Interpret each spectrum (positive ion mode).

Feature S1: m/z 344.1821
84.0437,19 C4H6NO+
84.0798,10 C5H10N+
102.0549,10 C4H8NO2+
110.0714,16 C5H8N3+
116.0706,38 C5H10NO2+
118.0858,72 C5H12NO2+
181.0974,72 C9H13N2O2+
187.1074,20 C8H15N2O3+
199.1081,25 C9H15N2O3+
201.1230,22 C9H17N2O3+
209.0923,100 C10H13N2O3+
215.1398,43 C10H19N2O3+
227.1042,39 C10H15N2O4+
229.1187,36 C10H17N2O4+
230.1158,17
244.1674,11
326.1725,27 C15H24N3O5+ (loss of H2O)
344.1811,46 C15H26N3O6+ (precursor)
Assignment: [M+H]+ of C15H25N3O6; a weak lead is Glu-Val-Pro, CC(C)C(NC(=O)C(N)CCC(=O)O)C(=O)N1CCCC1C(=O)O or something close to it. Class: Carboxylic acids and derivatives. tR 0.5 min.
Chance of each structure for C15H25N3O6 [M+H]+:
Glu-Val-Pro, CC(C)C(NC(=O)C(N)CCC(=O)O)C(=O)N1CCCC1C(=O)O (0.69)
other (0.31)

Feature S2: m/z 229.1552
84.0434,3 C4H6NO+
84.0821,2
86.0962,21 C5H12N+
114.0893,1
116.0704,23 C5H10NO2+
129.1017,4 C6H13N2O+
130.0616,1
135.0565,1
147.1130,1 C6H15N2O2+ (loss of C5H6O)
165.1034,1 C9H13N2O+ (loss of C2H8O2)
171.1161,3
181.0965,3 C9H13N2O2+ (loss of C2H8O)
182.0978,6
183.1514,6
210.0941,11
211.0980,1
211.1444,2 C11H19N2O2+ (loss of H2O)
229.1555,100 C11H21N2O3+ (precursor)
Assignment: Ion C11H21N2O3+, likely [M+H]+ of C11H20N2O3; structure open. Class: Carboxylic acids and derivatives. tR 0.6 min.

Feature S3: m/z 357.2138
84.0439,4
84.0798,2
86.0962,10 C5H12N+
115.0850,2
129.1040,3
130.0497,10 C5H8NO3+
141.1025,3
147.0771,29 C5H11N2O3+
148.0605,3
181.0979,4
183.1497,10 C10H19N2O+
185.1614,2
209.0937,2
211.1439,13 C11H19N2O2+
227.1018,3
244.1300,100 C10H18N3O4+
245.1337,10
357.2132,55 C16H29N4O5+ (precursor)
Assignment: [M+H]+ of C16H28N4O5; a weak lead is Ile-Pro-Gln, CCC(C)C(N)C(=O)N1CCCC1C(=O)NC(CCC(N)=O)C(=O)O or something close to it. tR 0.6 min.
Chance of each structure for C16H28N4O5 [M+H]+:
Ile-Pro-Gln, CCC(C)C(N)C(=O)N1CCCC1C(=O)NC(CCC(N)=O)C(=O)O (0.12)
Leu-Pro-Gln, CC(C)CC(N)C(=O)N1CCCC1C(=O)NC(CCC(N)=O)C(=O)O (0.12)
other (0.76)

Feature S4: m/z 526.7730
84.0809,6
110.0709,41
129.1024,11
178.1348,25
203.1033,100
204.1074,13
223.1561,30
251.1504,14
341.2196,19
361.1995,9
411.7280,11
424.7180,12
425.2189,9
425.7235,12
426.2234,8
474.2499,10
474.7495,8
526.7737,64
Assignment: Small ions: 110.0709 C5H8N3+, 84.0809 C5H10N+. Often a marker: 110.0709 (histidine immonium); isomers are possible. tR 0.7 min.

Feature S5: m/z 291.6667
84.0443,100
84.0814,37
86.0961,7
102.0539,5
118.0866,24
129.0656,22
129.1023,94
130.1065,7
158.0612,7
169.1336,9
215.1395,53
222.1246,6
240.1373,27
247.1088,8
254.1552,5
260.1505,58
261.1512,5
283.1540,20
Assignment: Small ions: 86.0961 C5H12N+, 84.0814 C5H10N+, 84.0443 C4H6NO+. Often a marker: 84.0814 (lysine or pipecolate immonium), 84.0443 (glutamate or glutamine fragment); isomers are possible. tR 0.7 min.

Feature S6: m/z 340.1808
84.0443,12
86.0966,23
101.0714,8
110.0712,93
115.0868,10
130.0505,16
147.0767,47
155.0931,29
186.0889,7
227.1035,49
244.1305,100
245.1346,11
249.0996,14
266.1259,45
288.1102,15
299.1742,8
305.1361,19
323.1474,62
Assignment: Small ions: 130.0505 C5H8NO3+, 115.0868 C5H11N2O+, 101.0714 C4H9N2O+, 86.0966 C5H12N+, 84.0443 C4H6NO+. Often a marker: 86.0966 (leucine or isoleucine immonium); isomers are possible. tR 0.7 min.

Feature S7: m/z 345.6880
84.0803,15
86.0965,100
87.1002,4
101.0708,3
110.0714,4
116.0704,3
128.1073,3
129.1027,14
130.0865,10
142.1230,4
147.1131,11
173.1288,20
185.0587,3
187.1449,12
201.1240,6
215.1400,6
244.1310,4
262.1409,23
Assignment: Small ions: 129.1027 C6H13N2O+, 86.0965 C5H12N+, 84.0803 C5H10N+. Often a marker: 86.0965 (leucine or isoleucine immonium), 84.0803 (lysine or pipecolate immonium); isomers are possible. tR 0.7 min.

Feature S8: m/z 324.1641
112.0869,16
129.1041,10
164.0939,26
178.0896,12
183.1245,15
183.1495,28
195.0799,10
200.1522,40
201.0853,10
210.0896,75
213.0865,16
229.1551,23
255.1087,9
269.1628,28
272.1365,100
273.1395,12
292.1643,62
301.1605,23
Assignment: No confident match or formula. tR 0.7 min.

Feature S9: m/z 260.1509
84.0440,50 C4H6NO+
84.0807,75 C5H10N+
86.0964,15 C5H12N+
101.1087,7
105.0710,8
110.0676,7
115.0872,9 C5H11N2O+
120.0809,30 C8H10N+
129.1028,100 C6H13N2O+
130.0501,44
130.0861,8
147.0753,7
181.1346,18
195.1494,25
227.1024,13
231.1501,12
244.1304,10
258.1572,9
Assignment: Best ion formula, uncertain: C13H18N5O+. The call may need more than this one scan. tR 0.8 min.
Chance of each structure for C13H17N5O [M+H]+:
1,N6-Hydroxy-epoxyoctenal-adenine, CCCCCC(O)c1cnc2c3[nH]cnc3ncn12 (0.50)
other (0.50)

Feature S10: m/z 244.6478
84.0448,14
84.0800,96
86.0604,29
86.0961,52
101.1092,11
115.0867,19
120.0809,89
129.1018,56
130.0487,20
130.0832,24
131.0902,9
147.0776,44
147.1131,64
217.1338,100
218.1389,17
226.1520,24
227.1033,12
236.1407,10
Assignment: No annotation. tR 0.8 min.

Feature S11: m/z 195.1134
84.0788,2
94.0594,1
98.0594,18 C5H8NO+ (loss of C5H7NO)
110.0717,1
125.1174,1
133.0497,2
134.0966,14 C9H12N+ (loss of CH3NO2)
138.0529,2
148.0407,2
150.9749,2
153.0761,2
156.0697,3
166.0484,3
172.0689,2
175.1109,1
176.0725,4
181.0752,1
195.1135,100 C10H15N2O2+ (precursor)
Assignment: Best ion formula, uncertain: C10H15N2O2+. tR 0.9 min.

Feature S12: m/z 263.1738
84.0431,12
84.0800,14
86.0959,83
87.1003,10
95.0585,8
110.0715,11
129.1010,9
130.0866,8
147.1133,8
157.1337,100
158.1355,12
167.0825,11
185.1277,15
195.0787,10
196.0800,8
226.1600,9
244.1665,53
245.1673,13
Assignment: Small ions: 130.0866 C6H12NO2+, 86.0959 C5H12N+, 84.0800 C5H10N+. Often a marker: 86.0959 (leucine or isoleucine immonium); isomers are possible. tR 0.9 min.

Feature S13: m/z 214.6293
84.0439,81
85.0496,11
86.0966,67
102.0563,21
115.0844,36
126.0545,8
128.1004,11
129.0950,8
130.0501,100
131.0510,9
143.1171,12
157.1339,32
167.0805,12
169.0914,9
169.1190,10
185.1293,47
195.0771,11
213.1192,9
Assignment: Not annotated. tR 0.9 min.

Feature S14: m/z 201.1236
86.0961,47 C5H12N+
87.0510,4
105.0693,10 C8H9+ (loss of CH8N2O3)
106.1056,6
112.0214,4
113.1092,4
114.0902,6
127.1201,5
128.1088,11
141.1027,11 C7H13N2O+ (loss of C2H4O2)
144.0544,4
156.1090,5
159.0094,6
173.1286,24 C8H17N2O2+ (loss of CO)
183.1092,5
184.1504,4
191.0465,5
201.1238,100 C9H17N2O3+ (precursor)
Assignment: Ion C9H17N2O3+, likely [M+H]+ of C9H16N2O3; structure open. Class: Carboxylic acids and derivatives. tR 1.0 min.
Chance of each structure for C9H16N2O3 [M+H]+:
CC(C)CC1N=C(O)C(CO)N=C1O (0.29)
Cyclo-(Ile-Ser), CCC(C)C1NC(=O)C(CO)NC1=O (0.08)
2-(ethenylcarbamoylamino)-4-methylpentanoic acid, C=CNC(=O)NC(CC(C)C)C(=O)O (0.04)
other (0.59)

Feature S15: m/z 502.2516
187.1084,100 C8H15N2O3+
188.1113,8
199.0729,5
199.1082,10 C9H15N2O3+
217.0824,9 C8H13N2O5+
226.1186,4 C10H16N3O3+
227.1035,25 C10H15N2O4+
229.1189,5 C10H17N2O4+
244.1312,5
286.1780,5
298.1406,11 C13H20N3O5+
331.1628,15
344.1825,100 C15H26N3O6+
345.1856,16
385.1730,6 C16H25N4O7+
431.2137,5 C18H31N4O8+ (loss of C3H5NO)
500.2709,11
502.2540,5 C21H36N5O9+ (precursor)
Assignment: Ion C21H36N5O9+, likely [M+H]+ of C21H35N5O9; structure open. A better scan would help confirm this. tR 1.0 min.
Chance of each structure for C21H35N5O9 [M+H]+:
CC(N)C(=O)NC(CO)C(=O)N1CCCC1C(=O)NC(CCC(=O)O)C(=O)NC(C(=O)O)C(C)C (in silico) (0.15)
other (0.85)

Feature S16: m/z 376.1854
84.0441,14 C4H6NO+
86.0959,8 C5H12N+
102.0546,10 C4H8NO2+
116.0707,25 C5H10NO2+
119.0505,4
132.1026,9 C6H14NO2+
136.0760,41 C8H10NO+
217.0835,21 C8H13N2O5+
229.1548,9 C11H21N2O3+
233.1290,100 C13H17N2O2+
234.1310,10
245.0766,24
261.1233,59 C14H17N2O3+
262.1294,9
279.1349,19 C14H19N2O4+ (loss of C5H7NO)
312.1906,9
358.1804,5
376.1874,22 C19H26N3O5+ (precursor)
Assignment: [M+H]+ of C19H25N3O5; probably Pro-Tyr-Pro, O=C(NC(Cc1ccc(O)cc1)C(=O)N1CCCC1C(=O)O)C1CCCN1 or a near isomer. tR 1.0 min.
Chance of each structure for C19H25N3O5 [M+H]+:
Pro-Tyr-Pro, O=C(NC(Cc1ccc(O)cc1)C(=O)N1CCCC1C(=O)O)C1CCCN1 (0.70)
other (0.30)

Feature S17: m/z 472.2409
83.0599,9 C4H7N2+
84.0433,15
86.0957,11 C5H12N+
102.0547,22 C4H8NO2+
180.1144,12
181.0975,28 C9H13N2O2+
183.1135,14 C9H15N2O2+
199.1084,8 C9H15N2O3+
208.1093,20
209.0927,29 C10H13N2O3+
229.1193,56 C10H17N2O4+
247.1273,14
338.1352,22 C15H20N3O6+
355.1645,8
409.2116,8
454.2310,100 C20H32N5O7+ (loss of H2O)
455.2300,25
472.2394,33 C20H34N5O8+ (precursor)
Assignment: Best ion formula, uncertain: C20H34N5O8+. tR 1.0 min.
Chance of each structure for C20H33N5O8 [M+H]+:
CC(C)C(NC(=O)C(CCC(=O)O)NC(=O)C1CCCN1C(=O)C(N)CCC(N)=O)C(=O)O (in silico) (0.13)
CC(C)C(NC(=O)C(CCC(=O)O)NC(=O)C(CCC(N)=O)NC(=O)C1CCCN1)C(=O)O (in silico) (0.03)
other (0.84)

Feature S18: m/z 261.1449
84.0441,31 C4H6NO+
84.0809,12 C5H10N+
86.0961,100 C5H12N+
102.0532,7
110.0705,12
130.0498,17 C5H8NO3+
132.1017,75 C6H14NO2+
133.1042,9
142.0486,9
147.1141,8
157.1344,47 C8H17N2O+
167.0845,7
197.1281,14 C10H17N2O2+ (loss of CH2O2 + H2O)
198.1133,21 C10H16NO3+ (loss of CH5NO2)
243.1338,17 C11H19N2O4+ (loss of H2O)
244.1174,16 C11H18NO5+ (loss of NH3)
244.1665,40
261.1443,36 C11H21N2O5+ (precursor)
Assignment: [M+H]+ of C11H20N2O5; probably gamma-Glutamylleucine, CC(C)CC(NC(=O)CCC(N)C(=O)O)C(=O)O or a near isomer. Class: Carboxylic acids and derivatives. tR 1.0 min.
Chance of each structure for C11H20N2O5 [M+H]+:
gamma-Glutamylleucine, CC(C)CC(NC(=O)CCC(N)C(=O)O)C(=O)O (0.14)
gamma-Glu-Ile, CCC(C)C(NC(=O)CCC(N)C(=O)O)C(=O)O (0.07)
other (0.79)

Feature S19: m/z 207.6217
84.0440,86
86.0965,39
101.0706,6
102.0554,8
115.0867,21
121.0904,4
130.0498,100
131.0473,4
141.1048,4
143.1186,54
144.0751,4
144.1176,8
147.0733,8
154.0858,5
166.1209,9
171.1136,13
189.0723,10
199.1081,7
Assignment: No annotation. tR 1.0 min.

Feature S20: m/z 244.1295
84.0430,3
84.0810,4 C5H10N+
86.0953,6
115.0856,5
129.1036,2
130.0485,13
137.0713,2 C7H9N2O+
147.0765,43 C5H11N2O3+ (loss of C5H7NO)
153.1041,2
165.1023,4 C9H13N2O+ (loss of CH5NO3)
181.1285,3
185.1029,3
198.1235,2
213.0963,2
226.1369,3
227.1032,10 C10H15N2O4+ (loss of NH3)
227.1399,9
244.1299,100 C10H18N3O4+ (precursor)
Assignment: Ion C10H18N3O4+, likely [M+H]+ of C10H17N3O4; structure open. Class: Carboxylic acids and derivatives. A better scan would help confirm this. tR 1.1 min.
Chance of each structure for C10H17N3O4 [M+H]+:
NC(=O)CCC(NC(=O)CCN1CC1)C(=O)O (in silico) (0.08)
Pro-Gln, NC(=O)CCC(NC(=O)C1CCCN1)C(=O)O (0.03)
CC1CC1NC(=O)NC(CCC(N)=O)C(=O)O (0.03)
other (0.86)

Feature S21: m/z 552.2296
110.0719,3
119.0483,2
136.0756,42 C8H10NO+
137.0788,4
159.0777,5
187.0700,3
203.1031,100 C8H15N2O4+
204.1043,6
244.1290,6 C10H18N3O4+
266.1247,5
288.1064,2
305.1138,4
350.1360,6 C16H20N3O6+
366.1653,13 C17H24N3O6+
414.2363,3
436.2319,8
447.1787,4 C22H27N2O8+
552.2347,6 C24H34N5O10+ (precursor)
Assignment: [M+H]+ of C24H33N5O10; a weak lead is CC(NC(=O)C(N)CC(=O)O)C(=O)NC(Cc1ccc(O)cc1)C(=O)N1CCCC1C(=O)NC(CO)C(=O)O or something close to it. Class: Polypeptides. tR 1.1 min.
Chance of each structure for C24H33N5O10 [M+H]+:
CC(NC(=O)C(N)CC(=O)O)C(=O)NC(Cc1ccc(O)cc1)C(=O)N1CCCC1C(=O)NC(CO)C(=O)O (0.53)
other (0.47)

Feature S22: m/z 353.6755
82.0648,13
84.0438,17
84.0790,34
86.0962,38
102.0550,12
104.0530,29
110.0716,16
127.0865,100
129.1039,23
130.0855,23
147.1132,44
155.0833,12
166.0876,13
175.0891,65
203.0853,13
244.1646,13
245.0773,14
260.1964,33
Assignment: Small ions: 102.0550 C4H8NO2+, 86.0962 C5H12N+, 84.0438 C4H6NO+, 82.0648 C5H8N+. Often a marker: 86.0962 (leucine or isoleucine immonium), 84.0438 (glutamate or glutamine fragment); isomers are possible. tR 1.1 min.

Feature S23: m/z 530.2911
86.0965,30 C5H12N+
129.1016,17 C6H13N2O+
147.0755,24
171.1149,12
227.1014,10
244.0993,17
244.1294,100
244.1653,10 C11H22N3O3+
245.1293,9 C14H17N2O2+
261.1200,45 C9H17N4O5+
270.1789,10 C8H24N5O5+
318.1292,9 C12H20N3O7+
384.2266,14
510.2544,9
513.2675,11 C22H37N6O8+ (loss of NH3)
528.2796,13
528.3115,14
530.2943,43 C22H40N7O8+ (precursor)
Assignment: Ion formula C22H40N7O8+; adduct and structure open. Class: Polypeptides. A better scan would help confirm this. tR 1.1 min.

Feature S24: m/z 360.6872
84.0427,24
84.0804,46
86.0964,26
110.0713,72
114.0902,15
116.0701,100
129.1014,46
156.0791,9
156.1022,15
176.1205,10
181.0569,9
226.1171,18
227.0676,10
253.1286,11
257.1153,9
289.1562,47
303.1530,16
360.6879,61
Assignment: Small ions: 116.0701 C5H10NO2+, 86.0964 C5H12N+, 84.0804 C5H10N+. Often a marker: 86.0964 (leucine or isoleucine immonium), 84.0804 (lysine or pipecolate immonium); isomers are possible. tR 1.1 min.

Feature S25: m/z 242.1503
84.0439,27 C4H6NO+
86.0963,45 C5H12N+
87.1001,6
114.0915,3
120.0808,2
129.0671,15
130.0471,2
130.0704,2
147.0772,8 C5H11N2O3+ (loss of C6H9N)
152.1069,1
169.1328,4
197.1301,95
198.1318,11
225.0713,2
225.1240,100 C11H17N2O3+ (loss of NH3)
226.1295,12
227.1289,4
242.1525,9 C11H20N3O3+ (precursor)
Assignment: [M+H]+ of C11H19N3O3; a weak lead is CC(C)CC1NC(=O)C(CCC(N)=O)NC1=O or something close to it. Class: Carboxylic acids and derivatives. tR 1.1 min.
Chance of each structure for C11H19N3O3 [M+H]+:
CC(C)CC1NC(=O)C(CCC(N)=O)NC1=O (0.62)
3-(5-butan-2-yl-3,6-dioxopiperazin-2-yl)propanamide, CCC(C)C1NC(=O)C(CCC(N)=O)NC1=O (in silico) (0.03)
other (0.35)

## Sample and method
Organism: Escherichia coli
Mass spectrometer: maXis 4G
Preparation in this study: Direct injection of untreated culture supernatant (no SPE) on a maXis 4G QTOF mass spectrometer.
Sample: material: culture supernatant; setting: American Gut bloom isolates; method: direct injection, maXis 4G; extract: untreated, no SPE
Study: AMG Bloom Attack untreated supernatant
